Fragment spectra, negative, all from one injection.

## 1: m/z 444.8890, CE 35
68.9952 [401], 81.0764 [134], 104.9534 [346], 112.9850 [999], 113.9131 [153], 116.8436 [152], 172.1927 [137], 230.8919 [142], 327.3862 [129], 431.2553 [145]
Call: Likely inorganic or metal-containing ion. The spectrum may be mixed. Eluted at 0.3 min.

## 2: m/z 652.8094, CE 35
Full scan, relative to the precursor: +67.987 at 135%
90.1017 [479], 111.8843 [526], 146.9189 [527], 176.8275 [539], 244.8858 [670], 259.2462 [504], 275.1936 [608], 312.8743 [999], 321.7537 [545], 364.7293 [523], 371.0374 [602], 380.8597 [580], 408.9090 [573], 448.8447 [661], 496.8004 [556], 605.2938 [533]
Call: Likely inorganic or metal-containing ion. Eluted at 0.4 min.

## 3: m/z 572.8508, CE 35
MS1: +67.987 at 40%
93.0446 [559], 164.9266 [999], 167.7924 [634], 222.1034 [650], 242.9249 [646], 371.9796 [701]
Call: Likely inorganic or metal-containing ion. Eluted at 0.9 min.

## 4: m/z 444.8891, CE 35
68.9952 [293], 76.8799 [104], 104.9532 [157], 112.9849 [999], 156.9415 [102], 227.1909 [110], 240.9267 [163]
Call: Likely inorganic or metal-containing ion. The spectrum may be mixed. Eluted at 1.1 min.

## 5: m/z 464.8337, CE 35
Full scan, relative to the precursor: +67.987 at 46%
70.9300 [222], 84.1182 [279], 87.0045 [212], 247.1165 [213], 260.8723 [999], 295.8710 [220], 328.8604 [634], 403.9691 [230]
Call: Likely inorganic or metal-containing ion. Eluted at 1.2 min.

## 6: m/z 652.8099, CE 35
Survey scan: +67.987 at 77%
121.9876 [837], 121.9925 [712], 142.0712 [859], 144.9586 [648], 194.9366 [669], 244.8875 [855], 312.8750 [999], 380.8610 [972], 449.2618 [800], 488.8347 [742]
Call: Likely inorganic or metal-containing ion. Eluted at 1.2 min.

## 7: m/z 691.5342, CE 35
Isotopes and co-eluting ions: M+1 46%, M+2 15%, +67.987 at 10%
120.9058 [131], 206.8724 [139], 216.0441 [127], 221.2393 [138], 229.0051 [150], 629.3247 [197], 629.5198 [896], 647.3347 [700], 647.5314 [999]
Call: Likely inorganic or metal-containing ion. Eluted at 1.5 min.

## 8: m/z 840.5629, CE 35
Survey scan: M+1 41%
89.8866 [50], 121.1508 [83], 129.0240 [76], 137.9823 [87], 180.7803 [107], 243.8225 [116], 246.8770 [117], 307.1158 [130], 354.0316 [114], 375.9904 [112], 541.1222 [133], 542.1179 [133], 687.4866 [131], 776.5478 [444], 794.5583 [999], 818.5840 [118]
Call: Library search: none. No confident formula. Precursor loses CH2O2 to 794.5583, CH2O2 + H2O to 776.5478. Eluted at 1.5 min.

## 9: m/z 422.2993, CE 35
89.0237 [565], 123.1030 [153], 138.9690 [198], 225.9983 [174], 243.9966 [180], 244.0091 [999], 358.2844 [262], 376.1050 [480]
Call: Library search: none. No confident formula. The spectrum may be mixed. Eluted at 1.5 min.

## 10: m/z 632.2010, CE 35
106.9026 [207], 256.2041 [238] = C18H26N-, 290.0870 [390] = C11H16NO8-, 350.0217 [196] = C7H12NO15-, 389.3394 [193], 515.0529 [218], 632.2013 [999] = precursor
Call: [M-H]- of C23H39NO19; a weak lead is Glycan 3'-Sialyllactose, CC(=O)NC1C(O)CC(OC2C(O)C(CO)OC(OC3C(CO)OC(O)C(O)C3O)C2O)(C(=O)O)OC1C(O)C(O)CO or something close to it. Eluted at 1.6 min.
Chance of each structure for C23H39NO19 [M-H]-: Glycan 3'-Sialyllactose, CC(=O)NC1C(O)CC(OC2C(O)C(CO)OC(OC3C(CO)OC(O)C(O)C3O)C2O)(C(=O)O)OC1C(O)C(O)CO: 0.56 | something else: 0.44

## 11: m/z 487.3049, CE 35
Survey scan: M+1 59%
68.9952 [389] = CH2NaO2-, 79.0421 [46], 89.9389 [41], 96.0638 [43], 112.9849 [999] = C2H2NaO4-, 171.8377 [46], 342.0015 [50], 441.2044 [53], 442.8215 [43], 460.2229 [44], 480.9799 [48]
Call: Best ion formula, uncertain: C27H44NaO6-. Another ion of the same compound would help confirm this. Eluted at 1.6 min.

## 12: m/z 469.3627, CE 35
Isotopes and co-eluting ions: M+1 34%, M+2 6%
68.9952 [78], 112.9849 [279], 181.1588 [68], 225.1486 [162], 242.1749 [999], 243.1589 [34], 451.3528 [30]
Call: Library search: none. Candidate ion formulas, none certain: C26H49N2O5- (score 0.69, explains 67%). If right, neutral C26H50N2O5, [M-H]-. If C26H49N2O5-: peaks explained: 242.1749 C13H24NO3-, 225.1486 C13H21O3-, 181.1588 C12H21O-. Eluted at 1.7 min.

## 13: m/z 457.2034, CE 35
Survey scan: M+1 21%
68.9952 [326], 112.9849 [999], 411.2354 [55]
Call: Best ion formula, uncertain: C20H38ClO7S-. Another ion of the same compound would help confirm this. Some main peaks are unassigned, so the spectrum may be mixed. Eluted at 1.7 min.

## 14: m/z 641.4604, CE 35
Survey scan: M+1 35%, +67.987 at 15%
171.1017 [143] = C9H15O3-, 199.1326 [34], 211.1331 [109] = C12H19O3-, 229.1435 [67] = C12H21O4-, 265.1469 [141], 293.2107 [80] = C18H29O3-, 297.1516 [61] = C12H25O8-, 309.2061 [39] = C18H29O4-, 311.1670 [45], 311.2214 [119] = C18H31O4-, 313.2368 [31], 329.2318 [905] = C18H33O5-, 595.3664 [34], 641.4611 [999] = precursor
Call: Best ion formula, uncertain: C36H65O9-. Eluted at 1.7 min.

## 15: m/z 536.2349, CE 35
96.9594 [92], 112.9849 [46], 122.0081 [38], 158.9741 [33], 161.8617 [34], 170.1187 [38], 176.9465 [41], 189.8906 [36], 209.1492 [34], 221.1545 [42] = C14H21O2-, 222.1237 [35], 240.1341 [125] = C11H18N3O3-, 265.1465 [999], 266.1503 [61], 271.2127 [39], 279.1622 [276] = C17H19N4-, 402.9701 [35], 460.2182 [244] = C22H30N5O6- (loss of C2H4O3), 490.2295 [184] = C23H32N5O7- (loss of CH2O2)
Call: Composition C24H34N5O9-; not identified further. This scan alone may not settle the call. The spectrum may be mixed. Eluted at 1.8 min.

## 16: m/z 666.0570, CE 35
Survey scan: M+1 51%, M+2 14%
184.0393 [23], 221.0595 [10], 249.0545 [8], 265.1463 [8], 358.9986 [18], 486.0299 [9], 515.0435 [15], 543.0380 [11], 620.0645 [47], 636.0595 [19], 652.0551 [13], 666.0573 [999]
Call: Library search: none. No confident formula. Eluted at 1.8 min.

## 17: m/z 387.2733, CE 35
71.0133 [408] = C3H3O2-, 73.0290 [309] = C3H5O2-, 89.0238 [424] = C3H5O3-, 97.0288 [304] = C5H5O2-, 101.0237 [581] = C4H5O3-, 112.9849 [320], 113.0240 [237] = C5H5O3-, 125.0965 [170] = C8H13O-, 154.0990 [471], 161.0446 [929] = C6H9O5-, 171.1017 [999] = C9H15O3-, 179.0551 [482] = C6H11O6-, 209.1171 [269] = C12H17O3-, 226.1200 [390], 269.1748 [400] = C15H25O4-, 291.1946 [187] = C18H27O3- (loss of C3H12O3), 297.1546 [209], 297.1919 [389], 341.1072 [259], 341.1812 [689], 341.2178 [884], 341.2542 [466]
Call: Best ion formula, uncertain: C21H39O6-. The spectrum may be mixed. Eluted at 1.8 min.

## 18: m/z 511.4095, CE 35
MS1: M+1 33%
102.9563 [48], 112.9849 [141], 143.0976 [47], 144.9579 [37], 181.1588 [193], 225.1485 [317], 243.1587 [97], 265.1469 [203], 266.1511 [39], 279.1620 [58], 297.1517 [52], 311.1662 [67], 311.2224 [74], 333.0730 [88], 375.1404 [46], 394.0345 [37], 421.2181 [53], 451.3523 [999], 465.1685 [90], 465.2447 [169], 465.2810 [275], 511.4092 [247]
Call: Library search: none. Candidate ion formulas, none certain: C29H55N2O5- (score 0.31, explains 50%). Eluted at 1.8 min.

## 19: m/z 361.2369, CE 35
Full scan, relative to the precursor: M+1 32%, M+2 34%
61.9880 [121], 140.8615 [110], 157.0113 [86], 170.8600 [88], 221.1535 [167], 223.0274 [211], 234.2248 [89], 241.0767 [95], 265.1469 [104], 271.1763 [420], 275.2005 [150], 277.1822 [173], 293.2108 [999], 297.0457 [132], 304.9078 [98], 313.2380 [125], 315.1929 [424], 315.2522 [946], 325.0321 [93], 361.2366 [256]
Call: Composition C22H33O4-; not identified further. This scan alone may not settle the call. Eluted at 1.8 min.

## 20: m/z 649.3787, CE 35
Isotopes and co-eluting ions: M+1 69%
96.9595 [164], 112.9849 [202], 143.0342 [149] = C6H7O4-, 145.0496 [111] = C6H9O4-, 154.9219 [76], 169.1224 [726] = C10H17O2-, 205.0706 [111] = C8H13O6-, 224.8170 [97], 265.1467 [999], 265.1614 [125], 266.1498 [156], 277.1825 [328] = C17H25O3-, 279.1622 [688], 293.2113 [92] = C18H29O3-, 295.2263 [114] = C18H31O3-, 309.1729 [96], 311.1673 [464] = C13H27O8-, 361.1102 [81] = C15H21O10-, 479.2480 [879] = C22H39O11-, 559.9482 [104], 603.3311 [99] = C30H51O12- (loss of C2H6O), 649.3806 [291] = precursor
Call: C32H57O13-; most likely C32H58O13 as [M-H]-. No structure assigned. This scan alone may not settle the call. Eluted at 1.8 min.
Chance of each structure for C32H58O13 [M-H]-: Rha-Rha-C10-C10, CCCCCCCC(CC(=O)O)OC(=O)CC(CCCCCCC)OC1OC(C)C(O)C(O)C1OC1OC(C)C(O)C(O)C1O: 0.38 | CCCCCCCC(CC(=O)O)OC(=O)CC(CCCCCCC)OC1OC(C)C(O)C(OC2OC(C)C(O)C(O)C2O)C1O: 0.11 | something else: 0.51

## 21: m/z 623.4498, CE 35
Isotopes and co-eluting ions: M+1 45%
112.9849 [46], 171.1018 [45] = C9H15O3-, 183.0109 [56], 185.1174 [31], 265.1463 [135], 277.1828 [67], 279.1618 [78] = C16H23O4-, 291.1977 [117] = C18H27O3-, 293.2105 [404] = C18H29O3-, 295.2262 [88] = C18H31O3-, 297.1516 [72] = C12H25O8-, 309.1725 [41] = C17H25O5-, 311.1670 [999], 311.2211 [339] = C18H31O4-, 312.1688 [34], 313.2361 [65] = C18H33O4-, 325.1826 [128], 329.2321 [47] = C18H33O5-, 492.9684 [41], 623.4505 [324] = precursor
Call: Best ion formula, uncertain: C36H63O8-. This scan alone may not settle the call. Eluted at 1.8 min.

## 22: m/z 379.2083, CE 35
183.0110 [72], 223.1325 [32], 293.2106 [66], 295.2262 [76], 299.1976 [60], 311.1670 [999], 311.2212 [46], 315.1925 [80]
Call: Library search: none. Candidate ion formulas, none certain: C21H31O6- (score 0.25, explains 89%). The spectrum may be mixed. Eluted at 1.8 min.

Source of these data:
MS platform: Obitrap ID-X Tribrid
Method: HILIC, negative ESI, metabolomics
Run type: pooled QC
Run details: material: Bone
Title: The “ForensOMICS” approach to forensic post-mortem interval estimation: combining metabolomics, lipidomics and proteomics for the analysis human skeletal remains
